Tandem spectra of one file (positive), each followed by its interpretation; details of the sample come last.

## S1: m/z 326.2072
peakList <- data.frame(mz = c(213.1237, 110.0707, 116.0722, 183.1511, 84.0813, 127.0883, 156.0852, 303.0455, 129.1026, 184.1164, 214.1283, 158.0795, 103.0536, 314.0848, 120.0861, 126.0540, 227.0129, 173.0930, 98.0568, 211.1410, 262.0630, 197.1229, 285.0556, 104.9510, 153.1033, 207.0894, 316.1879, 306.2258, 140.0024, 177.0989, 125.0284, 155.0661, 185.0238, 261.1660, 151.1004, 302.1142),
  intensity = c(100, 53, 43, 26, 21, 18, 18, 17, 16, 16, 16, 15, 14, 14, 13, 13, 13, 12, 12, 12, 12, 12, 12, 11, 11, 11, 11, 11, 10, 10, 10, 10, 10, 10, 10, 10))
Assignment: Ion formula probably C16H28N3O4+. Estimated probability 0.58. RT = 119 s.
Annotated peaks: 213.1237 = C10H17N2O3+ (loss of C6H11NO); 183.1511 = C10H19N2O+ (loss of C6H9NO3); 173.0930 = C7H13N2O3+ (loss of C9H15NO); 158.0795 = C7H12NO3+ (loss of C9H16N2O); 153.1033 = C8H13N2O+ (loss of C8H15NO3); 129.1026 = C6H13N2O+ (loss of C10H15NO3); 127.0883 = C6H11N2O+ (loss of C10H17NO3); 126.0540 = C6H8NO2+; 116.0722 = C5H10NO2+; 110.0707 = C5H8N3+; 103.0536 = C8H7+; 84.0813 = C5H10N+
Ranked candidates for C16H27N3O4 [M+H]+: Ile-Pro-Pro, CCC(C)C(N)C(=O)N1CCCC1C(=O)N1CCCC1C(=O)O, p=0.34; Leu-Pro-Pro, CC(C)CC(N)C(=O)N1CCCC1C(=O)N1CCCC1C(=O)O, p=0.13; something else, p=0.53

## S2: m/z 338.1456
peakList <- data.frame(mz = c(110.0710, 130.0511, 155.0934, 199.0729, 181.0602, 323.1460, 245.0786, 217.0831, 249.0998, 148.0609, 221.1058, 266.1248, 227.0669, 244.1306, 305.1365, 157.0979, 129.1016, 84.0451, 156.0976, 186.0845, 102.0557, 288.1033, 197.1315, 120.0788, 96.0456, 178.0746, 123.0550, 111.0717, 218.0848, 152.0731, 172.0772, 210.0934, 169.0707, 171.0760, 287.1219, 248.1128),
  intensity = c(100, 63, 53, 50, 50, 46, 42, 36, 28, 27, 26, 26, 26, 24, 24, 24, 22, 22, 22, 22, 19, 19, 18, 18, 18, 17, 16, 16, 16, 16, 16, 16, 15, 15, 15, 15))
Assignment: By mass alone: 102.0557 C4H8NO2+, 84.0451 C4H6NO+. Possible markers: 84.0451 (glutamate or glutamine fragment). RT = 119 s

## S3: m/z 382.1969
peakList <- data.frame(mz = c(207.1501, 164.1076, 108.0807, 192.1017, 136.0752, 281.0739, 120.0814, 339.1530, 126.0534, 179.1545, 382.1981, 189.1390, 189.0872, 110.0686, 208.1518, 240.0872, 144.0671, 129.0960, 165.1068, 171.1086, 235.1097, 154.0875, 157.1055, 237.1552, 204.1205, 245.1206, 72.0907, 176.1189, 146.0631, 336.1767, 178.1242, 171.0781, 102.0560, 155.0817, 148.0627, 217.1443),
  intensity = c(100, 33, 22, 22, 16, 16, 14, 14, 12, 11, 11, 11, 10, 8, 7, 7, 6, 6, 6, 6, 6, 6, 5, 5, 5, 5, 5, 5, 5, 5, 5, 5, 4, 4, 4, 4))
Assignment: Ion formula probably C18H28N3O6+. Estimated probability 0.69. RT = 124 s.
Annotated peaks: 382.1981 = C18H28N3O6+ precursor; 339.1530 = C16H23N2O6+ (loss of C2H5N); 281.0739 = C12H13N2O6+ (loss of C6H15N); 240.0872 = C11H14NO5+ (loss of C7H14N2O); 217.1443 = C11H21O4+ (loss of C7H7N3O2); 207.1501 = C12H19N2O+ (loss of C6H9NO5); 192.1017 = C11H14NO2+ (loss of C7H14N2O4); 189.1390 = C12H17N2+ (loss of C6H11NO6); 189.0872 = C7H13N2O4+ (loss of C11H15NO2); 179.1545 = C11H19N2+; 178.1242 = C11H16NO+; 176.1189 = C10H14N3+; 171.0781 = C7H11N2O3+; 164.1076 = C10H14NO+; 155.0817 = C7H11N2O2+; 154.0875 = C8H12NO2+; 144.0671 = C6H10NO3+; 136.0752 = C8H10NO+; 126.0534 = C6H8NO2+; 120.0814 = C8H10N+; 108.0807 = C7H10N+; 102.0560 = C4H8NO2+

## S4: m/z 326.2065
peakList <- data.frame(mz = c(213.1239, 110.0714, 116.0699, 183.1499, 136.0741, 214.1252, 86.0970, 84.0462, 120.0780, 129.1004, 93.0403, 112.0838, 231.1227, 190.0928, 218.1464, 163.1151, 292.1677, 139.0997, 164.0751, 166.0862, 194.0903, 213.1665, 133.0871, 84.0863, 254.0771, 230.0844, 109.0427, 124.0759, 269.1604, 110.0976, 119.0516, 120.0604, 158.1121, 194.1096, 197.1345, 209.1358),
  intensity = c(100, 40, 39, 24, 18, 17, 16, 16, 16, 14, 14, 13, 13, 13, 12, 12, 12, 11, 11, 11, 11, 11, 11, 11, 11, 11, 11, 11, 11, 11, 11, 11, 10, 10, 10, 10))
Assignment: [M+H]+ of C16H27N3O4; a weak lead is Ile-Pro-Pro, CCC(C)C(N)C(=O)N1CCCC1C(=O)N1CCCC1C(=O)O or something close to it. Class: Polypeptides. This scan alone may not settle the call. Estimated probability 0.51. RT = 127 s.
Annotated peaks: 292.1677 = C15H22N3O3+ (loss of CH6O); 213.1239 = C10H17N2O3+ (loss of C6H11NO); 197.1345 = C15H17+ (loss of CH11N3O4); 194.0903 = C9H12N3O2+ (loss of C7H16O2); 183.1499 = C10H19N2O+ (loss of C6H9NO3); 166.0862 = C9H12NO2+ (loss of C7H16N2O2); 136.0741 = C8H10NO+ (loss of C8H18N2O3); 124.0759 = C7H10NO+; 116.0699 = C5H10NO2+; 110.0976 = C7H12N+; 110.0714 = C5H8N3+; 86.0970 = C5H12N+; 84.0462 = C4H6NO+
Ranked candidates for C16H27N3O4 [M+H]+: Ile-Pro-Pro, CCC(C)C(N)C(=O)N1CCCC1C(=O)N1CCCC1C(=O)O, p=0.28; Leu-Pro-Pro, CC(C)CC(N)C(=O)N1CCCC1C(=O)N1CCCC1C(=O)O, p=0.24; something else, p=0.48

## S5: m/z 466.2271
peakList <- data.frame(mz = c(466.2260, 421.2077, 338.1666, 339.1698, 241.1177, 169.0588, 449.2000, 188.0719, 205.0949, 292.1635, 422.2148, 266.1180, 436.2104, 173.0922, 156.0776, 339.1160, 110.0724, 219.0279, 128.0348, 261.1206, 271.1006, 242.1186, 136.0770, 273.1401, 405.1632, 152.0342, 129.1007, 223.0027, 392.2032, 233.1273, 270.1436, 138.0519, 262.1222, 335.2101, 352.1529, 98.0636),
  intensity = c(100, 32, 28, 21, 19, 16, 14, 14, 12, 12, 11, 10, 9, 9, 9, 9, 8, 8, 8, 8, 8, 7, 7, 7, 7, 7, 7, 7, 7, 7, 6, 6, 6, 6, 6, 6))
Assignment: Ion C19H33N5NaO7+, likely [M+Na]+ of C19H33N5O7; structure open. This scan alone may not settle the call. Estimated probability 0.73. RT = 130 s.
Annotated peaks: 466.2260 = C19H33N5NaO7+ precursor; 449.2000 = C19H30N4NaO7+ (loss of NH3); 421.2077 = C18H30N4NaO6+ (loss of CH3NO); 405.1632 = C18H26N2NaO7+ (loss of CH7N3); 352.1529 = C16H22N3O6+ (loss of C3H11N2NaO); 271.1006 = C8H16N4NaO5+ (loss of C11H17NO2); 266.1180 = C17H16NO2+; 188.0719 = C11H10NO2+; 152.0342 = C7H6NO3+; 136.0770 = C8H10NO+; 128.0348 = C5H6NO3+; 110.0724 = C5H8N3+

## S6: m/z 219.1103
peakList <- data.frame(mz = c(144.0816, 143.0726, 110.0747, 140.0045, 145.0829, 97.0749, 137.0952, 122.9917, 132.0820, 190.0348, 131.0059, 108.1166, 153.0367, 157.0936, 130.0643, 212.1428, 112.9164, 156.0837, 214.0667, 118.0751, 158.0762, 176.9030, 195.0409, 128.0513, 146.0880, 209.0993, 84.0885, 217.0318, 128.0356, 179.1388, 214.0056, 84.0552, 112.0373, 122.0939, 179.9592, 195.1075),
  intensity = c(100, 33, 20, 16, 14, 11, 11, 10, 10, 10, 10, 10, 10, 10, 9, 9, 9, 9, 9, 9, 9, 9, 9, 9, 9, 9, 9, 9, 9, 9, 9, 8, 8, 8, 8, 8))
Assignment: Ion formula probably C12H15N2O2+. This scan alone may not settle the call. Estimated probability 0.81. RT = 133 s.
Annotated peaks: 144.0816 = C10H10N+ (loss of C2H5NO2); 137.0952 = C9H13O+ (loss of C3H2N2O); 132.0820 = C9H10N+ (loss of C3H5NO2); 130.0643 = C9H8N+ (loss of C3H7NO2); 128.0513 = C9H6N+ (loss of C3H9NO2); 97.0749 = C5H9N2+ (loss of C7H6O2)
Ranked candidates for C12H14N2O2 [M+H]+: COC(=O)NCCc1c[nH]c2ccccc12, p=0.10; N-hydroxy-N-[2-(1H-indol-3-yl)ethyl]acetamide, CC(=O)N(O)CCc1c[nH]c2ccccc12, p=0.03; something else, p=0.87

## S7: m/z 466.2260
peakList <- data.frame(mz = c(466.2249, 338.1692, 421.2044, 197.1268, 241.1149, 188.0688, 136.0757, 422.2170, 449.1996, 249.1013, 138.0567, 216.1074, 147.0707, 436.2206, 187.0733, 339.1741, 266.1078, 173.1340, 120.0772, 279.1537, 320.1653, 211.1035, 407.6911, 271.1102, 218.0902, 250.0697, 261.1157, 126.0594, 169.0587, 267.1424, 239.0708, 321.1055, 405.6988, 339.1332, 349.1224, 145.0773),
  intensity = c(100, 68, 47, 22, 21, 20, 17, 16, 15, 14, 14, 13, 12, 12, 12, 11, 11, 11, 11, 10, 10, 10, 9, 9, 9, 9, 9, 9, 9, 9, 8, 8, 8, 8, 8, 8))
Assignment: Ion C19H33N5NaO7+, likely [M+Na]+ of C19H33N5O7; structure open. Another ion of the same compound would help confirm this. Estimated probability 0.75. RT = 133 s.
Annotated peaks: 466.2249 = C19H33N5NaO7+ precursor; 449.1996 = C19H30N4NaO7+ (loss of NH3); 436.2206 = C18H31N5NaO6+ (loss of CH2O); 421.2044 = C18H30N4NaO6+ (loss of CH3NO); 349.1224 = C16H22NaO7+ (loss of C3H11N5); 321.1055 = C13H18N2NaO6+ (loss of C6H15N3O); 320.1653 = C12H27NNaO7+ (loss of C7H6N4); 261.1157 = C7H18N4NaO5+; 173.1340 = C13H17+; 145.0773 = C9H9N2+; 138.0567 = C7H8NO2+; 136.0757 = C8H10NO+

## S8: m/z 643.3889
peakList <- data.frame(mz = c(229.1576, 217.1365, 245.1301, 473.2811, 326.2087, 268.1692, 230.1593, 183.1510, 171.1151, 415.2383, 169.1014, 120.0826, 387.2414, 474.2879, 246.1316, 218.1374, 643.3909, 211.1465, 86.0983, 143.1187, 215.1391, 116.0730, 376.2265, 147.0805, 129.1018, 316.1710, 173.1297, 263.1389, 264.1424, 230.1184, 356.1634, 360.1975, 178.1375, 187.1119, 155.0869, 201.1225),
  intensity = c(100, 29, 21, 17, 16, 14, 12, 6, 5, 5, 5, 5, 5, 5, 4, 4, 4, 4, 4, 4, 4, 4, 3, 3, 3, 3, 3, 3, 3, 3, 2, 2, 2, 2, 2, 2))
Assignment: Ion formula probably C33H51N6O7+. This scan alone may not settle the call. Estimated probability 0.59. RT = 241 s.
Annotated peaks: 415.2383 = C22H31N4O4+; 268.1692 = C18H22NO+; 229.1576 = C16H21O+; 183.1510 = C10H19N2O+; 171.1151 = C13H15+; 169.1014 = C13H13+; 120.0826 = C8H10N+

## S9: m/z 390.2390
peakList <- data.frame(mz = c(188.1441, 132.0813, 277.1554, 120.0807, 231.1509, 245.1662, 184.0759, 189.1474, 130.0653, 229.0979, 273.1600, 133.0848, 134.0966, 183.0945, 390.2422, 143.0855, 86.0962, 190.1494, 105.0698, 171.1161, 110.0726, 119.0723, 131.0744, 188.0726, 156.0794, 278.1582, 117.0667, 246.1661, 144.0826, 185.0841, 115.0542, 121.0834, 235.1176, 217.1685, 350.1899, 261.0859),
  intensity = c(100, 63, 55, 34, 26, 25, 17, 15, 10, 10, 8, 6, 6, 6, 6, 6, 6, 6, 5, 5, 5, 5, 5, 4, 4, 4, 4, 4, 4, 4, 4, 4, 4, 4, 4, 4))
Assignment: Ion formula probably C21H32N3O4+. Estimated probability 0.78. RT = 259 s.
Annotated peaks: 390.2422 = C21H32N3O4+ precursor; 277.1554 = C15H21N2O3+ (loss of C6H11NO); 273.1600 = C16H21N2O2+ (loss of C5H11NO2); 245.1662 = C15H21N2O+ (loss of C6H11NO3); 231.1509 = C14H19N2O+ (loss of C7H13NO3); 229.0979 = C13H13N2O2+ (loss of C8H19NO2); 188.1441 = C13H18N+; 188.0726 = C11H10NO2+; 184.0759 = C12H10NO+; 171.1161 = C13H15+; 156.0794 = C11H10N+; 144.0826 = C10H10N+; 143.0855 = C11H11+; 134.0966 = C9H12N+; 132.0813 = C9H10N+; 130.0653 = C9H8N+; 120.0807 = C8H10N+; 117.0667 = C4H9N2O2+; 115.0542 = C9H7+; 105.0698 = C8H9+; 86.0962 = C5H12N+

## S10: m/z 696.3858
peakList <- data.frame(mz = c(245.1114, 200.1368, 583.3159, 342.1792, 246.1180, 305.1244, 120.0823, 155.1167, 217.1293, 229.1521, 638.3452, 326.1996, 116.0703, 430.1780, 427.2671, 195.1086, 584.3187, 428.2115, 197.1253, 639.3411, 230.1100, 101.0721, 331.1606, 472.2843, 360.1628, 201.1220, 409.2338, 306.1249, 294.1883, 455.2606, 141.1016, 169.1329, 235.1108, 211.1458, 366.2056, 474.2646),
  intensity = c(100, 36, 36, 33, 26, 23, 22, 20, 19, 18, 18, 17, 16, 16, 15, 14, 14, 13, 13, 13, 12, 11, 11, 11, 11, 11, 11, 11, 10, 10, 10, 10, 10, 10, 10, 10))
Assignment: By mass alone: 116.0703 C5H10NO2+, 101.0721 C4H9N2O+. RT = 270 s

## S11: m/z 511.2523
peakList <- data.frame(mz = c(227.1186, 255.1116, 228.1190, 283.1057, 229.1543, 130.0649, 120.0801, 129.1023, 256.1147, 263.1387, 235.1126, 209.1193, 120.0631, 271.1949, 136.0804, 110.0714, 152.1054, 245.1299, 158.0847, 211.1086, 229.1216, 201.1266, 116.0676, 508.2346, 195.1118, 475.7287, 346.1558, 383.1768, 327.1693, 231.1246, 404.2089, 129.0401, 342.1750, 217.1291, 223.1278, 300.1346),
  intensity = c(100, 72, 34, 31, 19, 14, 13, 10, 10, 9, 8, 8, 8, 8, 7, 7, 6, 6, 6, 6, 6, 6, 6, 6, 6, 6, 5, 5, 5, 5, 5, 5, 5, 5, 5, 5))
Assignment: Ion C27H35N4O6+, likely [M+H]+ of C27H34N4O6; structure open. This scan alone may not settle the call. Estimated probability 0.90. RT = 272 s.
Annotated peaks: 404.2089 = C22H30NO6+ (loss of C5H5N3); 383.1768 = C25H23N2O2+ (loss of C2H12N2O4); 300.1346 = C16H18N3O3+; 271.1949 = C16H23N4+; 263.1387 = C14H19N2O3+; 235.1126 = C17H15O+; 229.1543 = C11H21N2O3+; 227.1186 = C14H15N2O+; 223.1278 = C8H19N2O5+; 217.1291 = C8H17N4O3+; 211.1086 = C10H15N2O3+; 209.1193 = C12H17O3+; 201.1266 = C14H17O+; 195.1118 = C10H15N2O2+; 130.0649 = C9H8N+; 129.1023 = C6H13N2O+; 120.0801 = C8H10N+; 110.0714 = C5H8N3+

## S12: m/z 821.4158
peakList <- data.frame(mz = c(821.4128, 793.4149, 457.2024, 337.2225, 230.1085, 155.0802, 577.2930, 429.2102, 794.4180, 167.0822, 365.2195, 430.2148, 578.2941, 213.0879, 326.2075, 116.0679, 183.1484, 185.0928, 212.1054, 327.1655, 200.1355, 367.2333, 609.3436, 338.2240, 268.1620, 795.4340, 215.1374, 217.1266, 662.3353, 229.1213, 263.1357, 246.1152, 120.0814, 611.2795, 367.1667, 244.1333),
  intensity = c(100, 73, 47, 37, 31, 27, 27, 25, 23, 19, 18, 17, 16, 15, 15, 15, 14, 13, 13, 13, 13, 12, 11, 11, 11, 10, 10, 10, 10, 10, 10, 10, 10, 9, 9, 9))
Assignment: Ion C41H57N8O10+, likely [M+H]+ of C41H56N8O10; structure open. Estimated probability 0.75. RT = 272 s.
Annotated peaks: 821.4128 = C41H57N8O10+ precursor; 268.1620 = C8H22N5O5+; 185.0928 = C8H13N2O3+; 183.1484 = C10H19N2O+; 167.0822 = C8H11N2O2+; 120.0814 = C8H10N+

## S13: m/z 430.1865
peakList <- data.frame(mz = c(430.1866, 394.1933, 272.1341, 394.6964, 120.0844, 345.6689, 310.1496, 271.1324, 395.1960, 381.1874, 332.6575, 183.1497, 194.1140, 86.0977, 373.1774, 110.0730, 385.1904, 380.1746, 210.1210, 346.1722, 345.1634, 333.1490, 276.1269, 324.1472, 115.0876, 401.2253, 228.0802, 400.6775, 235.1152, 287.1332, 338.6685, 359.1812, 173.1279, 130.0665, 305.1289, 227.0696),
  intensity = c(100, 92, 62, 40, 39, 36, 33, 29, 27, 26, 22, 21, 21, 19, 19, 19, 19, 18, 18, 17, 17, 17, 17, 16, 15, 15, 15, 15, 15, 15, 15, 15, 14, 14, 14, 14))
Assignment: By mass alone: 115.0876 C5H11N2O+, 86.0977 C5H12N+. Possible markers: 86.0977 (leucine or isoleucine immonium). RT = 276 s

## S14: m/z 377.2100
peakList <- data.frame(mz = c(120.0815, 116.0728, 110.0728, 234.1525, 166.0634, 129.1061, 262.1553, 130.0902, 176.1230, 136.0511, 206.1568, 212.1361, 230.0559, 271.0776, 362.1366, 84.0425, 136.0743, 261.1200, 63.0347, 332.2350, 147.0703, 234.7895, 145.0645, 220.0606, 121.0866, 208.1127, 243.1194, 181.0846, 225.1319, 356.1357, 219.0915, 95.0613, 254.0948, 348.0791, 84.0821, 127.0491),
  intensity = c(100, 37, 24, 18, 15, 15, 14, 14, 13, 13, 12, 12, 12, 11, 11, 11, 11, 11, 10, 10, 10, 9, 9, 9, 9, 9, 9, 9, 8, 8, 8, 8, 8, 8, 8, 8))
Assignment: By mass alone: 95.0613 C5H7N2+, 84.0821 C5H10N+. RT = 280 s

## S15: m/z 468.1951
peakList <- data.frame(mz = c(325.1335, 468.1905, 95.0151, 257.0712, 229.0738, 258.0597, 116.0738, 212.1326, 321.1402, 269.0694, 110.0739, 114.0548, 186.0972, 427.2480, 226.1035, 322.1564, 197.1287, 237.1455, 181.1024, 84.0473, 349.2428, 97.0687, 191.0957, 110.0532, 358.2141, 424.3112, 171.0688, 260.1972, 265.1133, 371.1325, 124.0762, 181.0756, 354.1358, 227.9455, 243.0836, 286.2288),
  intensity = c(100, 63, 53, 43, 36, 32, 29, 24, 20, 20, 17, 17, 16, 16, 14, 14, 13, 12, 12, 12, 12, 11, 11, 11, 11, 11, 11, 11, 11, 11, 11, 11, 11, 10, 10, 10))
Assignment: Neutral losses: C8H13NO5 to 265.1133. RT = 290 s

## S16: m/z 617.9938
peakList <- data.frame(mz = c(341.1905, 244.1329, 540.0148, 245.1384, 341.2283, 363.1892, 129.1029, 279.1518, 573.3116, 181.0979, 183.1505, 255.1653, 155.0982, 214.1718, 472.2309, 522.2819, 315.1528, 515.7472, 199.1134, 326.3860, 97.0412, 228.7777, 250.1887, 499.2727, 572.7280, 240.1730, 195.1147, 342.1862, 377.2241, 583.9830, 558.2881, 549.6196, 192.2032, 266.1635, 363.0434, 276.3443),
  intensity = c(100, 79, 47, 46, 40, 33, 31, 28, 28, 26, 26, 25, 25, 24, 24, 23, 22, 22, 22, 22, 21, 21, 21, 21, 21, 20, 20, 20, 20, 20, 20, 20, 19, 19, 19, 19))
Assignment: By mass alone: 97.0412 C4H5N2O+. RT = 297 s

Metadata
Source given for the study: environmental samples
Acquired on: maXis
Preparation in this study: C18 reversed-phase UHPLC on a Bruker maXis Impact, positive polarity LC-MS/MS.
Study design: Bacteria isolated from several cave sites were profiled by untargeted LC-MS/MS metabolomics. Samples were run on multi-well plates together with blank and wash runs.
Run details: setting: cave; material: bacterial isolate
Data set: Cave Bacteria Metabolic Profiling
Tags: Cave Bacteria
Accession: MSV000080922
